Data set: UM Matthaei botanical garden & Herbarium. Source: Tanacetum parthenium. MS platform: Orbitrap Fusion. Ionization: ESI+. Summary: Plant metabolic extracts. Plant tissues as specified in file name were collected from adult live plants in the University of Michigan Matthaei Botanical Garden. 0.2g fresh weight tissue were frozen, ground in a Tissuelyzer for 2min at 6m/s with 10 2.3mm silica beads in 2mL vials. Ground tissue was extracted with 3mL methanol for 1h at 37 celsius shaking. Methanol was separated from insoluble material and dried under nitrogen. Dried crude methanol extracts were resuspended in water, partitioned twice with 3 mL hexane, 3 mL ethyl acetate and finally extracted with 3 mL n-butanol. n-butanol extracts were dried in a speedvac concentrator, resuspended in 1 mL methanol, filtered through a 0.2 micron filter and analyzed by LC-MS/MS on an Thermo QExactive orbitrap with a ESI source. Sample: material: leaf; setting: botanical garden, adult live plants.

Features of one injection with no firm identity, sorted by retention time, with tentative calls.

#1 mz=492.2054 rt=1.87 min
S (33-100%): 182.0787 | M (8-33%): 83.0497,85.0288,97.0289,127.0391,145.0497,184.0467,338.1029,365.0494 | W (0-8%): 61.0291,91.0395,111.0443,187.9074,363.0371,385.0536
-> Fragments with one fitting formula: 127.0391 C6H7O3+, 111.0443 C6H7O2+, 97.0289 C5H5O2+, 91.0395 C3H7O3+, 85.0288 C4H5O2+, 83.0497 C5H7O+.

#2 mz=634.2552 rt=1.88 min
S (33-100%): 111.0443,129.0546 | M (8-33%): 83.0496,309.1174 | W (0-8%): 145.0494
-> Best ion formula, uncertain: C24H44NO18+. (p = 0.73).
Assigned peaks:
  309.1174 = C12H21O9+
  145.0494 = C6H9O4+
  129.0546 = C6H9O3+
  111.0443 = C6H7O2+
  83.0496 = C5H7O+

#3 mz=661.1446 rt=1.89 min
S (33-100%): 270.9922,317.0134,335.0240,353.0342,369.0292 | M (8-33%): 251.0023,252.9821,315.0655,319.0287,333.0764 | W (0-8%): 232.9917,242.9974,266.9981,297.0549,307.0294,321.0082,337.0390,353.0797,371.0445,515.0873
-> Candidate ion formulas, none certain: C23H33O22+ (score 0.73, explains 97%). Top candidate: [M+H]+ of C23H32O22. Assuming C23H33O22+: fragments: 515.0873 C17H23O18+, 371.0445 C11H15O14+, 369.0292 C11H13O14+, 353.0342 C11H13O13+, 337.0390 C11H13O12+, 335.0240 C11H11O12+, 333.0764 C20H13O5+, 321.0082 C10H9O12+, 319.0287 C11H11O11+, 317.0134 C11H9O11+, 315.0655 C20H11O4+, 307.0294 C10H11O11+, 270.9922 C6H7O12+, 266.9981 C7H7O11+, 252.9821 C6H5O11+, 251.0023 C7H7O10+, 242.9974 C5H7O11+.

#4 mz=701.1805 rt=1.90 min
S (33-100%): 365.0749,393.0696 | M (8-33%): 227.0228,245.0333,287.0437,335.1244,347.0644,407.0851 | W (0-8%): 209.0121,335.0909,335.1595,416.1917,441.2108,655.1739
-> Candidate ion formulas, none certain: C25H38N2O19P+ (score 0.22, explains 90%).

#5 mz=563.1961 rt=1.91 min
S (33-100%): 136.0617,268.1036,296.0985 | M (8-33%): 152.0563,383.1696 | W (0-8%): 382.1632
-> Best ion formula, uncertain: C21H27N10O9+. (p = 0.63).
Possible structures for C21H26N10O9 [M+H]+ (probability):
  COC(OC1C(O)C(CO)OC1n1cnc2c(N)ncnc21)C1OC(n2cnc3c(=O)[nH]c(N)nc32)C(O)C1O (0.42)
  Nc1nc2c(ncn2C2OC(COCOC3C(O)C(CO)OC3n3cnc4c(N)ncnc43)C(O)C2O)c(=O)[nH]1 (0.06)
  not listed (0.52)
Assigned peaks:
  136.0617 = C5H6N5+

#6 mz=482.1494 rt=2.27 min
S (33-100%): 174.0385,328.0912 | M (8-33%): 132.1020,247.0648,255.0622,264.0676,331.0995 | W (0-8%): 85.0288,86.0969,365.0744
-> Fragments with one fitting formula: 132.1020 C6H14NO2+, 86.0969 C5H12N+.

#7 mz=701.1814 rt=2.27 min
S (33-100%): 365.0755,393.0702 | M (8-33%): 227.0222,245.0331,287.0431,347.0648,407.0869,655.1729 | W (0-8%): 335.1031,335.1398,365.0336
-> Candidate ion formulas, none certain: C25H38N2O19P+ (score 0.10, explains 97%).

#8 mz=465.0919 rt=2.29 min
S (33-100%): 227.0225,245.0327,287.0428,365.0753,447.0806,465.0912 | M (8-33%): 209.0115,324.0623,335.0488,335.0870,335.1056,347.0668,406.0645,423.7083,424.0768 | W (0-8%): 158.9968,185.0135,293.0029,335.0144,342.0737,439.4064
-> Candidate ion formulas, none certain: C15H21N4O11S+ (score 0.13, explains 91%). Precursor loses H2O to 447.0806.

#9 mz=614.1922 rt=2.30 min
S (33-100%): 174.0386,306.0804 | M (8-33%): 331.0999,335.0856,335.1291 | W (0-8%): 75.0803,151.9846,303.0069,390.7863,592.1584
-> Best ion formula, uncertain: C21H37NNaO18+. Another ion of the same compound would help confirm this. (p = 0.63).
Assigned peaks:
  335.1291 = C21H19O4+
  335.0856 = C12H17NO10+•
  331.0999 = C12H20NaO9+
  306.0804 = C9H17NNaO9+
  75.0803 = C4H11O+

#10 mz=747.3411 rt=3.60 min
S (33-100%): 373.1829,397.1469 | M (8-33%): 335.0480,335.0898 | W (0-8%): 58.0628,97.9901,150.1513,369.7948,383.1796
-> Candidate ion formulas, none certain: C33H56NaO17+ (score 0.41, explains 75%).

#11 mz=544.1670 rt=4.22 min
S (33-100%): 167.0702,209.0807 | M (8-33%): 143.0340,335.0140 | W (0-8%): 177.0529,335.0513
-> Ion C23H30NO14+, likely [M+NH4]+ of C23H26O14; structure open. Class: Tannins. This scan alone may not settle the call. (p = 0.86).
Possible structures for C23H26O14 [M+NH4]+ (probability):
  COc1cc(C(=O)OCC2OC(Oc3c(O)cc(C(=O)O)cc3OC)C(O)C(O)C2O)cc(OC)c1O (in silico) (0.08)
  COc1cc(C(=O)OCC2OC(Oc3ccc(C(=O)O)c(O)c3OC)C(O)C(O)C2O)cc(OC)c1O (in silico) (0.03)
  COc1cc(C(=O)OCC2OC(Oc3cc(C(=O)O)cc(OC)c3O)C(O)C(O)C2O)cc(OC)c1O (in silico) (0.03)
  not listed (0.86)
Assigned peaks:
  209.0807 = C11H13O4+
  167.0702 = C9H11O3+
  143.0340 = C6H7O4+

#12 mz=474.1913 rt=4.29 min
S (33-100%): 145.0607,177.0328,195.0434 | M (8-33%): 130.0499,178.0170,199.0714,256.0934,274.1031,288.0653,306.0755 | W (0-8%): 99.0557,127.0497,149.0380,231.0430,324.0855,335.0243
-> Fragments with one fitting formula: 145.0607 C5H9N2O3+, 130.0499 C5H8NO3+, 99.0557 C4H7N2O+.

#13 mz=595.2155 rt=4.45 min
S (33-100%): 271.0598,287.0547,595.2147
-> Best ion formula, uncertain: C30H36NaO11+. This scan alone may not settle the call. (p = 0.71).
Assigned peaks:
  595.2147 = C30H36NaO11+ precursor
  287.0547 = C15H11O6+
  271.0598 = C15H11O5+

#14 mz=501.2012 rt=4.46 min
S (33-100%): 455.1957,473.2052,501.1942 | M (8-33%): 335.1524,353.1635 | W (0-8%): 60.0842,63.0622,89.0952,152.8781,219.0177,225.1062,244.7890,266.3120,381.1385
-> Candidate ion formulas, none certain: C21H33N4O8S+ (score 0.14, explains 73%). Precursor loses CO to 473.2052, CH2O2 to 455.1957.

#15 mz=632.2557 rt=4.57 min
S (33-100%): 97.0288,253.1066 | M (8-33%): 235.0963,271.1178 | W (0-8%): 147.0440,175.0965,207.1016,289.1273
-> Best ion formula, uncertain: C28H42NO15+. (p = 0.81).
Assigned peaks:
  289.1273 = C13H21O7+
  271.1178 = C13H19O6+
  253.1066 = C13H17O5+
  235.0963 = C13H15O4+
  207.1016 = C12H15O3+
  175.0965 = C8H15O4+
  147.0440 = C9H7O2+
  97.0288 = C5H5O2+

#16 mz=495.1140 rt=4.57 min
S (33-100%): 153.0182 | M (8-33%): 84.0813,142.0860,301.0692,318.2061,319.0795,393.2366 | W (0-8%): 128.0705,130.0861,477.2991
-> Likely methoxy-myricetin-3-O-hexoside, COc1c(O)cc(-c2oc3cc(O)cc(O)c3c(=O)c2OC2OC(CO)C(O)C(O)C2O)cc1O or a close isomer (C22H22O13, [M+H]+). Class: Flavonoids. This scan alone may not settle the call. (p = 0.72).
Possible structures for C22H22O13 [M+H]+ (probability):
  Laricitrin 3-O-glucoside, COc1cc(-c2oc3cc(O)cc(O)c3c(=O)c2OC2OC(CO)C(O)C(O)C2O)cc(O)c1O (0.14)
  methoxy-myricetin-3-O-hexoside, COc1c(O)cc(-c2oc3cc(O)cc(O)c3c(=O)c2OC2OC(CO)C(O)C(O)C2O)cc1O (0.07)
  not listed (0.79)
Assigned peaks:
  153.0182 = C7H5O4+

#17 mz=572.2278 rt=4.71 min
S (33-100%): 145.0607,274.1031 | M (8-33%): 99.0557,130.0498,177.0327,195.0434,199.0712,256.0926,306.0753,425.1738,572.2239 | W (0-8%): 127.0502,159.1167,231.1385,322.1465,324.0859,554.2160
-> Candidate ion formulas, none certain: C25H38N3O10S+ (score 0.24, explains 100%). Fragments with one fitting formula: 145.0607 C5H9N2O3+, 130.0498 C5H8NO3+, 99.0557 C4H7N2O+.

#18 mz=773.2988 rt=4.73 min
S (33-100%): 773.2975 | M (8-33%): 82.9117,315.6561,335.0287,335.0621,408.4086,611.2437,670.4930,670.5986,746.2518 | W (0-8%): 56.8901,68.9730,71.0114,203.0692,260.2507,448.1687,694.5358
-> Best ion formula, uncertain: C34H49N2O18+. Another ion of the same compound would help confirm this.

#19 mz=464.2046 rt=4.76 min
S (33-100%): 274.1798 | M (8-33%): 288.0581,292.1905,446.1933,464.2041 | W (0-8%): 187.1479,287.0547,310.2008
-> Candidate ion formulas, none certain: C25H31NNaO6+ (score 0.53, explains 91%); C22H30N3O8+ (score 0.09, explains 100%). Top candidate: [M+Na]+ of C25H31NO6. Assuming C25H31NNaO6+: main product ions: 446.1933 C25H29NNaO5+, 292.1905 C17H26NO3+, 287.0547 C15H11O6+, 274.1798 C17H24NO2+, 187.1479 C14H19+. Precursor loses H2O to 446.1933.

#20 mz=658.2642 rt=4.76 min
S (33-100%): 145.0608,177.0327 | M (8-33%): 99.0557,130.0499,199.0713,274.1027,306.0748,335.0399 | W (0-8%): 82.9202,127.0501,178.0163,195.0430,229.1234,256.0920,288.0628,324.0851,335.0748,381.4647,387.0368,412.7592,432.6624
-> Best ion formula, uncertain: C29H44N3O12S+. (p = 0.53).
Possible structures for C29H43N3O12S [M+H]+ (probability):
  CC(C)C(=O)OC1C2C(CC(C)C3C(S(=O)CC(NC(=O)CCC(N)C(=O)O)C(=O)NCC(=O)O)CC(=O)C13C)OC(=O)C2C (in silico) (0.10)
  not listed (0.90)
Assigned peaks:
  288.0628 = C13H10N3O5+
  274.1027 = C10H16N3O6+
  229.1234 = C15H17O2+
  199.0713 = C8H11N2O4+
  145.0608 = C5H9N2O3+
  130.0499 = C5H8NO3+
  127.0501 = C5H7N2O2+
  99.0557 = C4H7N2O+

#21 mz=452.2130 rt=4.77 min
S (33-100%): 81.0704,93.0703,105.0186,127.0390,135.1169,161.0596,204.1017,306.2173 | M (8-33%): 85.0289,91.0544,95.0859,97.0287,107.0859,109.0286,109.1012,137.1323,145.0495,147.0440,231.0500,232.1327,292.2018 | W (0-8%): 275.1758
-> Best ion formula, uncertain: C19H34NO11+. (p = 0.56).
Assigned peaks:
  232.1327 = C14H18NO2+
  231.0500 = C9H11O7+
  204.1017 = C12H14NO2+
  161.0596 = C10H9O2+
  147.0440 = C9H7O2+
  145.0495 = C6H9O4+
  137.1323 = C10H17+
  135.1169 = C10H15+
  127.0390 = C6H7O3+
  109.1012 = C8H13+
  109.0286 = C6H5O2+
  107.0859 = C8H11+
  105.0186 = C3H5O4+
  97.0287 = C5H5O2+
  95.0859 = C7H11+
  93.0703 = C7H9+
  91.0544 = C7H7+
  85.0289 = C4H5O2+
  81.0704 = C6H9+

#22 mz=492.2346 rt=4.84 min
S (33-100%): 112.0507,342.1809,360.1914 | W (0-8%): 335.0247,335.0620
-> Best ion formula, uncertain: C24H34N3O8+. (p = 0.81).
Possible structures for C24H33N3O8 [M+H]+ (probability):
  CC1=CCCC2(C)OC2C2OC(=O)C(CNc3ccn(C4OC(CO)C(O)C4O)c(=O)n3)C2CC1 (0.12)
  not listed (0.88)
Assigned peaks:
  360.1914 = C19H26N3O4+
  342.1809 = C19H24N3O3+
  112.0507 = C4H6N3O+
